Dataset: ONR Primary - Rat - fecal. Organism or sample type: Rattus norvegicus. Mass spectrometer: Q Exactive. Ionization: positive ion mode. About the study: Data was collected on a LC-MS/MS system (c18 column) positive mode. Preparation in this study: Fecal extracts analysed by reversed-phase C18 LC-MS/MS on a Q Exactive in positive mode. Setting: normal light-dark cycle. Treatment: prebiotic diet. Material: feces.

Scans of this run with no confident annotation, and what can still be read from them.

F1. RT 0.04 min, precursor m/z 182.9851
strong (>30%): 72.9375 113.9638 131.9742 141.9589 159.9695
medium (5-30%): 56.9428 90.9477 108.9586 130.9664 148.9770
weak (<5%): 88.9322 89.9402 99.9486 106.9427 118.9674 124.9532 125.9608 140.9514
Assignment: Likely inorganic or metal-containing ion. Estimated probability 0.80.

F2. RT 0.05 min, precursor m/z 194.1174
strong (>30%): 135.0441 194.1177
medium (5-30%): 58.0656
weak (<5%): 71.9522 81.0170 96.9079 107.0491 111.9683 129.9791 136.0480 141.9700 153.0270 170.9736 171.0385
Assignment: [M]+ of C11H16NO2; a weak lead is (4-carboxyphenyl)methyl-trimethylazanium, C[N+](C)(C)Cc1ccc(C(=O)O)cc1 or something close to it. Estimated probability 0.52.
Structure candidates for C11H16NO2 [M]+, most likely first: (4-carboxyphenyl)methyl-trimethylazanium, C[N+](C)(C)Cc1ccc(C(=O)O)cc1, p=0.48; (3-carboxyphenyl)methyl-trimethylazanium, C[N+](C)(C)Cc1cccc(C(=O)O)c1, p=0.06; something else, p=0.46
Peak formulas, by exact mass: 194.1177 precursor; 135.0441 C8H7O2+ (loss of C3H9N); 58.0656 C3H8N+

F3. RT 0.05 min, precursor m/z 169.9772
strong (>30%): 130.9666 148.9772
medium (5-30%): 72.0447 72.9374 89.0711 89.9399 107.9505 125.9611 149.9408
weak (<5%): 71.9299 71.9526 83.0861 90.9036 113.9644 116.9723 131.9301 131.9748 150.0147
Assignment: Likely inorganic or metal-containing ion. Estimated probability 0.80.

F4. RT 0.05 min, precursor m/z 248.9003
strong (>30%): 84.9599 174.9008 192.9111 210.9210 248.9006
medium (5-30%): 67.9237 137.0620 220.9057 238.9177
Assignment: Likely inorganic or metal-containing ion. Estimated probability 0.80.

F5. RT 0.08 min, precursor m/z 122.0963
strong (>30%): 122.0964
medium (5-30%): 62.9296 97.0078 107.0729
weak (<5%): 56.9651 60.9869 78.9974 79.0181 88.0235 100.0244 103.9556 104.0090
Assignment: Ion formula probably C8H12N+.

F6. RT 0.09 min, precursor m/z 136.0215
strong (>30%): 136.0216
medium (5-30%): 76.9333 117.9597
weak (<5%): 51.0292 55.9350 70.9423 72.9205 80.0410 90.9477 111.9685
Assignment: Likely inorganic or metal-containing ion. A better scan would help confirm this. Estimated probability 0.78.

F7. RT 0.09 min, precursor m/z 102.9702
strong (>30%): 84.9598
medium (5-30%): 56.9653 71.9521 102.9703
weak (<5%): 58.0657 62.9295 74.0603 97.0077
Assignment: Likely inorganic or metal-containing ion. Estimated probability 0.80.

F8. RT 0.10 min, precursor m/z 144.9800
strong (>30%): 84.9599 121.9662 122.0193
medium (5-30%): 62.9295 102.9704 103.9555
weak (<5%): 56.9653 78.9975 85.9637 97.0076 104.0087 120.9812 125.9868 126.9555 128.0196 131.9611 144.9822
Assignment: Likely inorganic or metal-containing ion. Estimated probability 0.80.
